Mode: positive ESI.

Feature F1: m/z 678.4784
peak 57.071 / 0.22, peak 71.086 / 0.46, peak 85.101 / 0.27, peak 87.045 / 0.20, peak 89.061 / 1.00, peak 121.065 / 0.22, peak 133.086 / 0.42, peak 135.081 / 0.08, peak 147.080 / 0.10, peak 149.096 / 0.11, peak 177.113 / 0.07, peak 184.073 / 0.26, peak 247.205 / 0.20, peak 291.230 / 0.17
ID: Tentatively CC(C)CCCCCCc1ccc(OCCOCCOCCOCCOCCOCCOCCOCCOCCOCCO)cc1 or a related isomer (C35H64O11, [M+NH4]+). Likely class: Phenol ethers. (p = 0.52).
Possible structures for C35H64O11 [M+NH4]+ (probability): CCCCCCCCCc1ccc(OCCOCCOCCOCCOCCOCCOCCOCCOCCOCCO)cc1, p=0.29; CCCCCCC(C)(C)c1ccc(OCCOCCOCCOCCOCCOCCOCCOCCOCCOCCO)cc1, p=0.14; CC(C)C(C)CC(C)(C)c1ccc(OCCOCCOCCOCCOCCOCCOCCOCCOCCOCCO)cc1, p=0.06; CC(C)CCCCCCc1ccc(OCCOCCOCCOCCOCCOCCOCCOCCOCCOCCO)cc1, p=0.03; something else, p=0.48
Peaks: 57.071 = C4H9+; 71.086 = C5H11+; 85.101 = C6H13+; 87.045 = C4H7O2+; 89.061 = C4H9O2+; 121.065 = C8H9O+; 133.086 = C6H13O3+; 135.081 = C9H11O+; 147.080 = C10H11O+; 149.096 = C10H13O+; 177.113 = C8H17O4+

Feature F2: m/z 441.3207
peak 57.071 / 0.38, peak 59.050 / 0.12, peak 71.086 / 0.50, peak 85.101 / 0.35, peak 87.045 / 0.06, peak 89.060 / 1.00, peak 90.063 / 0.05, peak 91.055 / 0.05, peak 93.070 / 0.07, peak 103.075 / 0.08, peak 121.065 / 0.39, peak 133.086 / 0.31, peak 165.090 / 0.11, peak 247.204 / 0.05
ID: Tentatively CCCCCCCCCc1ccc(OCCOCCOCCOCCOCCO)cc1 or a related isomer (C25H44O6, [M+H]+). (p = 0.52).
Possible structures for C25H44O6 [M+H]+ (probability): CCCCCCCCCc1ccc(OCCOCCOCCOCCOCCO)cc1, p=0.28; CCCCCCC(C)(C)c1ccc(OCCOCCOCCOCCOCCO)cc1, p=0.14; something else, p=0.58
Peaks: 57.071 = C4H9+; 59.050 = C3H7O+; 71.086 = C5H11+; 85.101 = C6H13+; 87.045 = C4H7O2+; 91.055 = C7H7+; 93.070 = C7H9+; 103.075 = C5H11O2+; 121.065 = C8H9O+

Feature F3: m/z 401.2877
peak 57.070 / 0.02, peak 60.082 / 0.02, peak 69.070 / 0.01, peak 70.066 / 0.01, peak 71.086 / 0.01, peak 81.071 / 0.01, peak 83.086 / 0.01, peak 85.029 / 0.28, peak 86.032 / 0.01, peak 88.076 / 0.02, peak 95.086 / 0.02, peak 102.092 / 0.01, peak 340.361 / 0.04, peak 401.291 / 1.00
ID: Tentatively 2-[2-[2-[2-(2-decoxyethoxy)ethoxy]ethoxy]ethoxy]ethanol, CCCCCCCCCCOCCOCCOCCOCCOCCO or a related isomer (C20H42O6, [M+Na]+). Another ion of the same compound would help confirm this. (p = 0.56).
Peaks: 57.070 = C4H9+; 81.071 = C6H9+; 85.029 = C4H5O2+; 95.086 = C7H11+; 401.291 = C20H42NaO6+ (precursor)

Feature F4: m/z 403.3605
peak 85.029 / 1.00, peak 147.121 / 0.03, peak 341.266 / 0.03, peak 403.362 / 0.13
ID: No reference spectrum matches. Candidate ion formulas, none certain: C24H51O2S+ 0.53. If right, neutral C24H50O2S, [M+H]+. Small ions: 85.029 C4H5O2+.

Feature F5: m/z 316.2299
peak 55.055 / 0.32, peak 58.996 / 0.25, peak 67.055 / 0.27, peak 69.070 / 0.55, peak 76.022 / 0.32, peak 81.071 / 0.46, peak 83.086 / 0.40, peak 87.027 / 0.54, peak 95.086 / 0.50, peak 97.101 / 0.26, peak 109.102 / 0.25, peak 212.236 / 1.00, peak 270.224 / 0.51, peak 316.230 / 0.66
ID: Likely formula C17H33NO2S ([M+H]+, ion C17H34NO2S+). Likely class: Carboxylic acids and derivatives. (p = 0.97).
Possible structures for C17H33NO2S [M+H]+ (probability): 2-tridecyl-1,3-thiazolidine-4-carboxylic acid, CCCCCCCCCCCCCC1NC(C(=O)O)CS1, p=0.42; something else, p=0.58
Peaks: 55.055 = C4H7+; 58.996 = C2H3S+; 67.055 = C5H7+; 69.070 = C5H9+; 76.022 = C2H6NS+; 81.071 = C6H9+; 83.086 = C6H11+; 87.027 = C4H7S+; 95.086 = C7H11+; 97.101 = C7H13+; 109.102 = C8H13+; 316.230 = C17H34NO2S+ (precursor)

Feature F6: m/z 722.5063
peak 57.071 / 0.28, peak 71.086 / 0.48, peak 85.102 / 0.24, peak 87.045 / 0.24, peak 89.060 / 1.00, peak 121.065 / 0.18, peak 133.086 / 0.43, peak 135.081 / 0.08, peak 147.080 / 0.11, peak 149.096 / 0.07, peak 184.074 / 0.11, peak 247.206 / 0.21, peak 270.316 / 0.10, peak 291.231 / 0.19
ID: Tentatively CCCCCCCCCc1ccc(OCCOCCOCCOCCOCCOCCOCCOCCOCCOCCOCCO)cc1 or a related isomer (C37H68O12, [M+NH4]+). Likely class: Phenol ethers. (p = 0.52).
Possible structures for C37H68O12 [M+NH4]+ (probability): CCCCCCCCCc1ccc(OCCOCCOCCOCCOCCOCCOCCOCCOCCOCCOCCO)cc1, p=0.37; CCCCCCC(C)(C)c1ccc(OCCOCCOCCOCCOCCOCCOCCOCCOCCOCCOCCO)cc1, p=0.11; CCC(C)CCC(CC)c1ccc(OCCOCCOCCOCCOCCOCCOCCOCCOCCOCCOCCO)cc1, p=0.06; something else, p=0.46
Peaks: 57.071 = C4H9+; 71.086 = C5H11+; 85.102 = C6H13+; 87.045 = C4H7O2+; 89.060 = C4H9O2+; 121.065 = C8H9O+; 133.086 = C6H13O3+; 135.081 = C9H11O+; 147.080 = C10H11O+; 149.096 = C10H13O+; 184.074 = C9H12O4+•; 247.206 = C17H27O+; 270.316 = C18H40N+

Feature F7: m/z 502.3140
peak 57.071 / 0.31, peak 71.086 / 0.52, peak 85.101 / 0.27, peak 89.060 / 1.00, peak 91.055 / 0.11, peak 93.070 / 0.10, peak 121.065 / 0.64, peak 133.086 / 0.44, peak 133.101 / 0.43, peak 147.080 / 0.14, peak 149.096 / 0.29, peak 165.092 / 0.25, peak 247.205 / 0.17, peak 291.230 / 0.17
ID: Tentatively CCCc1ccc(C2OC(C(O)CO)C3OC(c4ccc(CCC)cc4)OC(CCC)C3O2)cc1 or a related isomer (C29H40O6, [M+NH4]+). (p = 0.58).
Possible structures for C29H40O6 [M+NH4]+ (probability): CCCc1ccc(C2OC(C(O)CO)C3OC(c4ccc(CCC)cc4)OC(CCC)C3O2)cc1, p=0.24; something else, p=0.76
Peaks: 57.071 = C4H9+; 71.086 = C5H11+; 85.101 = C6H13+; 91.055 = C7H7+; 93.070 = C7H9+; 121.065 = C8H9O+; 133.101 = C10H13+; 147.080 = C10H11O+; 149.096 = C10H13O+; 165.092 = C10H13O2+

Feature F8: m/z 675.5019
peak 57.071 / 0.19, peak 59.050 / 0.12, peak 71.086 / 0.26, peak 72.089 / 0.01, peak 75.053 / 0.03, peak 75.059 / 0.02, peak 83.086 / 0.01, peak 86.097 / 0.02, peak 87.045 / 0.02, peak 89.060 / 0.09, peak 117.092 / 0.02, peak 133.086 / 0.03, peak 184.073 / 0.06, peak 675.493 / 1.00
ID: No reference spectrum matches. No confident formula. Small ions: 117.092 C6H13O2+, 89.060 C4H9O2+, 87.045 C4H7O2+, 86.097 C5H12N+, 71.086 C5H11+, 59.050 C3H7O+, 57.071 C4H9+.

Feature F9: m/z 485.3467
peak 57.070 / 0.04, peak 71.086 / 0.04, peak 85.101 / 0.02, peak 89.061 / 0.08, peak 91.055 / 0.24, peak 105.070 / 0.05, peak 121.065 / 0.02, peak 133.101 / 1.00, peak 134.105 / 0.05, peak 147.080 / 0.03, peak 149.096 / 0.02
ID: Composition C27H49O7+; not identified further. Another ion of the same compound would help confirm this.

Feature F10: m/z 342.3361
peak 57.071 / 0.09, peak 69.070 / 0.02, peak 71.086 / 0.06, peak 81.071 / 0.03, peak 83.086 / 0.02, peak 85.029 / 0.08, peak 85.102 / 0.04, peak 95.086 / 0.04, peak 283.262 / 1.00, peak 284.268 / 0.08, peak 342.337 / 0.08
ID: Composition C21H44NO2+; not identified further.

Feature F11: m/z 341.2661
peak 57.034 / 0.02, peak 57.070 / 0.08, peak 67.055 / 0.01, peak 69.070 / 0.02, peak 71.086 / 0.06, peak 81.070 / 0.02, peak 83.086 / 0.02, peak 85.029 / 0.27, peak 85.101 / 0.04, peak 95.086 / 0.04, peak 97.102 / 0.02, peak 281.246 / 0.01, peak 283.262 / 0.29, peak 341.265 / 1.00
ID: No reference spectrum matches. No confident formula. Small ions: 97.102 C7H13+, 95.086 C7H11+, 85.101 C6H13+, 85.029 C4H5O2+, 83.086 C6H11+, 81.070 C6H9+, 71.086 C5H11+, 69.070 C5H9+, 67.055 C5H7+, 57.070 C4H9+, 57.034 C3H5O+.

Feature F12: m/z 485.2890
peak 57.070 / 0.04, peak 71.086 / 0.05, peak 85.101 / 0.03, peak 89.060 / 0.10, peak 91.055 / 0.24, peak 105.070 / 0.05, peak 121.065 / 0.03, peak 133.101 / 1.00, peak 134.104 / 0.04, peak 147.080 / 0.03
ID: Tentatively CCCc1ccc(C2OC(C(O)CO)C3OC(c4ccc(CCC)cc4)OC(CCC)C3O2)cc1 (C29H40O6, [M+H]+). Likely class: Benzene and substituted derivatives. (p = 0.63).
Possible structures for C29H40O6 [M+H]+ (probability): CCCc1ccc(C2OC(C(O)CO)C3OC(c4ccc(CCC)cc4)OC(CCC)C3O2)cc1, p=0.63; something else, p=0.37
Peaks: 57.070 = C4H9+; 71.086 = C5H11+; 91.055 = C7H7+; 105.070 = C8H9+; 133.101 = C10H13+

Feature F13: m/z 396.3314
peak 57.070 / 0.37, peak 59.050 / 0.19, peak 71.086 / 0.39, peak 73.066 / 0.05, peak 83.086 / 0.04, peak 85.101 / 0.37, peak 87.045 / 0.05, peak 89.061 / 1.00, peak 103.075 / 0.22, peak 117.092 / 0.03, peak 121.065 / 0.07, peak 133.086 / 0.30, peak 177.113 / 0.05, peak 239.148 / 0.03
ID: Tentatively 2-[2-[2-[2-(2-decoxyethoxy)ethoxy]ethoxy]ethoxy]ethanol, CCCCCCCCCCOCCOCCOCCOCCOCCO or a related isomer (C20H42O6, [M+NH4]+). Likely class: Organooxygen compounds. (p = 0.52).
Possible structures for C20H42O6 [M+NH4]+ (probability): 2-[2-[2-[2-(2-decoxyethoxy)ethoxy]ethoxy]ethoxy]ethanol, CCCCCCCCCCOCCOCCOCCOCCOCCO, p=0.34; something else, p=0.66
Peaks: 57.070 = C4H9+; 59.050 = C3H7O+; 71.086 = C5H11+; 73.066 = C4H9O+; 83.086 = C6H11+; 85.101 = C6H13+; 87.045 = C4H7O2+; 89.061 = C4H9O2+; 103.075 = C5H11O2+; 121.065 = C8H9O+; 133.086 = C6H13O3+; 177.113 = C8H17O4+

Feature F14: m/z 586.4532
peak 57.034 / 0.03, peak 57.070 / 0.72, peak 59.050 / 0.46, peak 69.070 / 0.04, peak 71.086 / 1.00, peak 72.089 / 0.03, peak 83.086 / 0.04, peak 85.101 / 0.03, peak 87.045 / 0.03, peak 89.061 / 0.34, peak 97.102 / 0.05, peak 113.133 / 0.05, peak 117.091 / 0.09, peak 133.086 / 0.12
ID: Tentatively CCCCCCCCCCCOCCOCCOCCOCCOCCOCCOCCOCCOCCO or a related isomer (C29H60O10, [M+NH4]+). Likely class: Organooxygen compounds. (p = 0.51).
Peaks: 57.070 = C4H9+; 59.050 = C3H7O+; 71.086 = C5H11+; 89.061 = C4H9O2+; 97.102 = C7H13+; 113.133 = C8H17+; 117.091 = C6H13O2+; 133.086 = C6H13O3+

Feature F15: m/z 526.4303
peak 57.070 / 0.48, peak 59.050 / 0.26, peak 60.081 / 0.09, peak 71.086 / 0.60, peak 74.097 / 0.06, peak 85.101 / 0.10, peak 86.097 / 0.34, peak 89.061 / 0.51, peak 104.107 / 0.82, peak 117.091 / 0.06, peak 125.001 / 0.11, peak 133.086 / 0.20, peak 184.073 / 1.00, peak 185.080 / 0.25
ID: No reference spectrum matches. No confident formula. Small ions: 117.091 C6H13O2+, 104.107 C5H14NO+, 89.061 C4H9O2+, 86.097 C5H12N+, 85.101 C6H13+, 74.097 C4H12N+, 71.086 C5H11+, 60.081 C3H10N+, 57.070 C4H9+.

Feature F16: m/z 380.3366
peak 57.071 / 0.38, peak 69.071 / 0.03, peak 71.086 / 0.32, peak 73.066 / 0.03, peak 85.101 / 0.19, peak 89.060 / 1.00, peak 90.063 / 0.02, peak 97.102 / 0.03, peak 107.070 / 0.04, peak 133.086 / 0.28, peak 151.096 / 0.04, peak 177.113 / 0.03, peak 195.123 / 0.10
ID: Likely 3,6,9,12-Tetraoxatetracosan-1-ol, CCCCCCCCCCCCOCCOCCOCCOCCO or a close isomer (C20H42O5, [M+NH4]+). Likely class: Organooxygen compounds. (p = 0.81).
Possible structures for C20H42O5 [M+NH4]+ (probability): 3,6,9,12-Tetraoxatetracosan-1-ol, CCCCCCCCCCCCOCCOCCOCCOCCO, p=0.81; 2-[2-[2-[2-(5-methylundecoxy)ethoxy]ethoxy]ethoxy]ethanol, CCCCCCC(C)CCCCOCCOCCOCCOCCO, p=0.05; something else, p=0.14
Peaks: 57.071 = C4H9+; 71.086 = C5H11+; 85.101 = C6H13+; 195.123 = C8H19O5+

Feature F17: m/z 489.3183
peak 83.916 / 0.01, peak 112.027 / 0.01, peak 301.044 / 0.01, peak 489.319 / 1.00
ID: Composition C24H50KO7+; not identified further. Another ion of the same compound would help confirm this.

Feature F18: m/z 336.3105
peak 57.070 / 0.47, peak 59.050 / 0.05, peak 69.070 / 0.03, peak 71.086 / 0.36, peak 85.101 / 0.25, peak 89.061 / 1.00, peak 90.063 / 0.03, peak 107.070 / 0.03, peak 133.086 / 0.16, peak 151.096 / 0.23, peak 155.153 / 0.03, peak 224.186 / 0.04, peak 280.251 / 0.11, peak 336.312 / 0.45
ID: Likely Triethylene Glycol Monododecyl Ether, CCCCCCCCCCCCOCCOCCOCCO or a close isomer (C18H38O4, [M+NH4]+). Likely class: Organooxygen compounds. (p = 0.75).
Possible structures for C18H38O4 [M+NH4]+ (probability): Triethylene Glycol Monododecyl Ether, CCCCCCCCCCCCOCCOCCOCCO, p=0.75; something else, p=0.25
Peaks: 57.070 = C4H9+; 59.050 = C3H7O+; 71.086 = C5H11+; 85.101 = C6H13+; 336.312 = C18H42NO4+ (precursor)

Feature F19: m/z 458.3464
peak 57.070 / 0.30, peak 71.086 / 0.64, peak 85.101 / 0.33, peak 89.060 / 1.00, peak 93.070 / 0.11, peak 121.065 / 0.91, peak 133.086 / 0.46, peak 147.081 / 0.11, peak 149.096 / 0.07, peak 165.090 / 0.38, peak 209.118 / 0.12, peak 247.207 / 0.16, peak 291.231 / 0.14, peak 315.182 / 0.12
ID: Tentatively CCCCCCCCCc1ccc(OCCOCCOCCOCCOCCO)cc1 or a related isomer (C25H44O6, [M+NH4]+). Likely class: Benzene and substituted derivatives. (p = 0.51).
Possible structures for C25H44O6 [M+NH4]+ (probability): CCCCCCCCCc1ccc(OCCOCCOCCOCCOCCO)cc1, p=0.17; CCCCCCC(C)(C)c1ccc(OCCOCCOCCOCCOCCO)cc1, p=0.13; something else, p=0.70
Peaks: 57.070 = C4H9+; 71.086 = C5H11+; 85.101 = C6H13+; 93.070 = C7H9+; 121.065 = C8H9O+; 147.081 = C10H11O+; 149.096 = C10H13O+; 209.118 = C12H17O3+; 247.207 = C17H27O+; 315.182 = C16H27O6+

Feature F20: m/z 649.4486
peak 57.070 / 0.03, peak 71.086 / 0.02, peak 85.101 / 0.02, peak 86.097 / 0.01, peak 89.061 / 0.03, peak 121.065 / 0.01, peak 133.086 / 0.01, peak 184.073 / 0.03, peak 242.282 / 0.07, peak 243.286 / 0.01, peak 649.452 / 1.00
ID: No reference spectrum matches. No confident formula. Small ions: 121.065 C8H9O+, 89.061 C4H9O2+, 86.097 C5H12N+, 85.101 C6H13+, 71.086 C5H11+, 57.070 C4H9+.

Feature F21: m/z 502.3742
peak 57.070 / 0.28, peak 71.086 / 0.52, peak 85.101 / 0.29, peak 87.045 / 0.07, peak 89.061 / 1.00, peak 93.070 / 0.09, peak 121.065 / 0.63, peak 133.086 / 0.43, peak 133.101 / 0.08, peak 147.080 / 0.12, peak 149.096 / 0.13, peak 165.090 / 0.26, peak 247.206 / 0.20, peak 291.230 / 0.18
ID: Tentatively CCCCCCCCCc1ccc(OCCOCCOCCOCCOCCOCCO)cc1 or a related isomer (C27H48O7, [M+NH4]+). Likely class: Benzene and substituted derivatives. (p = 0.51).
Possible structures for C27H48O7 [M+NH4]+ (probability): CCCCCCC(C)(C)c1ccc(OCCOCCOCCOCCOCCOCCO)cc1, p=0.21; CCCCCCCCCc1ccc(OCCOCCOCCOCCOCCOCCO)cc1, p=0.14; something else, p=0.65
Peaks: 57.070 = C4H9+; 71.086 = C5H11+; 85.101 = C6H13+; 87.045 = C4H7O2+; 93.070 = C7H9+; 121.065 = C8H9O+; 133.101 = C10H13+; 147.080 = C10H11O+; 149.096 = C10H13O+; 247.206 = C17H27O+

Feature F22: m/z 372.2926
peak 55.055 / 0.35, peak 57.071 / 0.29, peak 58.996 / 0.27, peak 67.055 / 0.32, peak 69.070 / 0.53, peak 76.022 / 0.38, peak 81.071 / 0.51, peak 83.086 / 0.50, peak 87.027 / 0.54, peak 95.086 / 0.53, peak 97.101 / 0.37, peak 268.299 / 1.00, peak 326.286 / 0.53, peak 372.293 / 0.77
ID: Likely formula C21H41NO2S ([M+H]+, ion C21H42NO2S+). Likely class: Carboxylic acids and derivatives. (p = 0.92).
Possible structures for C21H41NO2S [M+H]+ (probability): CCCCCCCCCCCCCCCCCC1NC(C(=O)O)CS1 (in silico), p=0.20; something else, p=0.80
Peaks: 55.055 = C4H7+; 57.071 = C4H9+; 58.996 = C2H3S+; 67.055 = C5H7+; 69.070 = C5H9+; 76.022 = C2H6NS+; 81.071 = C6H9+; 83.086 = C6H11+; 87.027 = C4H7S+; 95.086 = C7H11+; 97.101 = C7H13+; 372.293 = C21H42NO2S+ (precursor)

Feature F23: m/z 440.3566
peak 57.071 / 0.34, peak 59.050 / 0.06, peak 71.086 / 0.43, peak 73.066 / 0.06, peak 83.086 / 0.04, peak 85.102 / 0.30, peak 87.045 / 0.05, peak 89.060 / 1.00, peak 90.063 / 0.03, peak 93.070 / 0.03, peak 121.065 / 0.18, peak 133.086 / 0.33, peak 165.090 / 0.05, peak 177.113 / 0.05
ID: Tentatively CCCCCCCCCCOCCOCCOCCOCCOCCOCCO or a related isomer (C22H46O7, [M+NH4]+). Likely class: Organooxygen compounds. (p = 0.61).
Possible structures for C22H46O7 [M+NH4]+ (probability): CCCCCCCCCCOCCOCCOCCOCCOCCOCCO, p=0.61; CC(C)CCCCCCCOCCOCCOCCOCCOCCOCCO, p=0.06; something else, p=0.33
Peaks: 57.071 = C4H9+; 59.050 = C3H7O+; 71.086 = C5H11+; 73.066 = C4H9O+; 83.086 = C6H11+; 85.102 = C6H13+; 87.045 = C4H7O2+; 89.060 = C4H9O2+; 121.065 = C8H9O+; 133.086 = C6H13O3+; 177.113 = C8H17O4+

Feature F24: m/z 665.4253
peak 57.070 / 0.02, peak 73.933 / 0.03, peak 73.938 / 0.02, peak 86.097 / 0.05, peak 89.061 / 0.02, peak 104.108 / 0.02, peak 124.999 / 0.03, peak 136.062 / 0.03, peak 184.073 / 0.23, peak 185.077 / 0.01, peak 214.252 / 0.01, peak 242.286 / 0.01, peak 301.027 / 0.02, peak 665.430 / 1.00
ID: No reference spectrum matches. No confident formula. Small ions: 136.062 C5H6N5+, 104.108 C5H14NO+, 89.061 C4H9O2+, 86.097 C5H12N+, 57.070 C4H9+.

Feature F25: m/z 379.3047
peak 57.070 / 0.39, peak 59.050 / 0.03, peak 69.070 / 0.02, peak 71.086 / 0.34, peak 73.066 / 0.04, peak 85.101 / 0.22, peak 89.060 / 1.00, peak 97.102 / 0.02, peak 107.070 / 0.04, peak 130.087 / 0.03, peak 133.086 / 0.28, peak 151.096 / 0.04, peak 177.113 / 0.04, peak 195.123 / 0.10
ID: Tentatively 2-[2-[2-[2-(2-decoxyethoxy)ethoxy]ethoxy]ethoxy]ethanol, CCCCCCCCCCOCCOCCOCCOCCOCCO or a related isomer (C20H42O6, [M+H]+). Likely class: Organooxygen compounds. (p = 0.62).
Possible structures for C20H42O6 [M+H]+ (probability): 2-[2-[2-[2-(2-decoxyethoxy)ethoxy]ethoxy]ethoxy]ethanol, CCCCCCCCCCOCCOCCOCCOCCOCCO, p=0.62; CCCCCCC(C)CCOCCOCCOCCOCCOCCO, p=0.03; something else, p=0.35
Peaks: 57.070 = C4H9+; 71.086 = C5H11+; 85.101 = C6H13+; 89.060 = C4H9O2+; 107.070 = C4H11O3+; 133.086 = C6H13O3+; 195.123 = C8H19O5+

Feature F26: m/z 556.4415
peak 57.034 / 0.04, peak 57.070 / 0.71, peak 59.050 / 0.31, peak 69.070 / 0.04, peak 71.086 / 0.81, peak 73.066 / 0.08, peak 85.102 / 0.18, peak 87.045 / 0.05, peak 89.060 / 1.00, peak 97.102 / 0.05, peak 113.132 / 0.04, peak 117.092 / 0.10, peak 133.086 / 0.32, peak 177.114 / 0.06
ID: Likely Octaethylene glycol monododecyl ether, CCCCCCCCCCCCOCCOCCOCCOCCOCCOCCOCCOCCO or a close isomer (C28H58O9, [M+NH4]+). Likely class: Organooxygen compounds. (p = 0.73).
Possible structures for C28H58O9 [M+NH4]+ (probability): Octaethylene glycol monododecyl ether, CCCCCCCCCCCCOCCOCCOCCOCCOCCOCCOCCOCCO, p=0.73; something else, p=0.27
Peaks: 57.034 = C3H5O+; 57.070 = C4H9+; 59.050 = C3H7O+; 69.070 = C5H9+; 71.086 = C5H11+; 73.066 = C4H9O+; 85.102 = C6H13+; 87.045 = C4H7O2+; 89.060 = C4H9O2+; 97.102 = C7H13+; 117.092 = C6H13O2+; 133.086 = C6H13O3+; 177.114 = C8H17O4+

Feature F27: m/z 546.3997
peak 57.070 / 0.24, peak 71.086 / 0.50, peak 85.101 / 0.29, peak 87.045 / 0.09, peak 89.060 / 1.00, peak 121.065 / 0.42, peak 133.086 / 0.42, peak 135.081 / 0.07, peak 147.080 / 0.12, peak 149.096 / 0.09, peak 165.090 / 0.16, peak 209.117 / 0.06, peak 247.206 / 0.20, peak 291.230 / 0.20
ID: Tentatively CCCCCCCCCc1ccc(OCCOCCOCCOCCOCCOCCOCCO)cc1 (C29H52O8, [M+NH4]+). Likely class: Phenol ethers. (p = 0.54).
Possible structures for C29H52O8 [M+NH4]+ (probability): CCCCCCCCCc1ccc(OCCOCCOCCOCCOCCOCCOCCO)cc1, p=0.54; CCCCCCC(C)(C)c1ccc(OCCOCCOCCOCCOCCOCCOCCO)cc1, p=0.09; CCC(C)CCC(CC)c1ccc(OCCOCCOCCOCCOCCOCCOCCO)cc1, p=0.04; something else, p=0.33
Peaks: 57.070 = C4H9+; 71.086 = C5H11+; 85.101 = C6H13+; 87.045 = C4H7O2+; 121.065 = C8H9O+; 135.081 = C9H11O+; 147.080 = C10H11O+; 149.096 = C10H13O+; 209.117 = C12H17O3+; 247.206 = C17H27O+

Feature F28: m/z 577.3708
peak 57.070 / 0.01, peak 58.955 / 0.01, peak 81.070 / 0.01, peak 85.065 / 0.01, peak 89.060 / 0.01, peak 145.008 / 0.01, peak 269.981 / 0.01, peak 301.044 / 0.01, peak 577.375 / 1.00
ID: Likely formula C28H58O9 ([M+K]+, ion C28H58KO9+). Likely class: Organooxygen compounds. Another ion of the same compound would help confirm this. (p = 0.89).
Peaks: 57.070 = C4H9+; 81.070 = C6H9+; 85.065 = C5H9O+; 89.060 = C4H9O2+; 577.375 = C28H58KO9+ (precursor)

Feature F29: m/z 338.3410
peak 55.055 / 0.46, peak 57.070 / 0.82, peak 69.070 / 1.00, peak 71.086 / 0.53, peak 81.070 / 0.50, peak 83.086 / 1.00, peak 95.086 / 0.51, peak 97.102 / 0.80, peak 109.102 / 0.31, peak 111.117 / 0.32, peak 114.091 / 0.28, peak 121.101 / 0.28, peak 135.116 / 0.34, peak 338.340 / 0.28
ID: Likely formula C22H43NO ([M+H]+, ion C22H44NO+). Likely class: Fatty Acyls. (p = 0.93).
Peaks: 55.055 = C4H7+; 57.070 = C4H9+; 69.070 = C5H9+; 71.086 = C5H11+; 81.070 = C6H9+; 83.086 = C6H11+; 95.086 = C7H11+; 97.102 = C7H13+; 109.102 = C8H13+; 111.117 = C8H15+; 114.091 = C6H12NO+; 338.340 = C22H44NO+ (precursor)

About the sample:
Organism listed for the study: Rattus norvegicus
Mass spectrometer: Thermo Q Exactive HF-X Orbitrap
Method: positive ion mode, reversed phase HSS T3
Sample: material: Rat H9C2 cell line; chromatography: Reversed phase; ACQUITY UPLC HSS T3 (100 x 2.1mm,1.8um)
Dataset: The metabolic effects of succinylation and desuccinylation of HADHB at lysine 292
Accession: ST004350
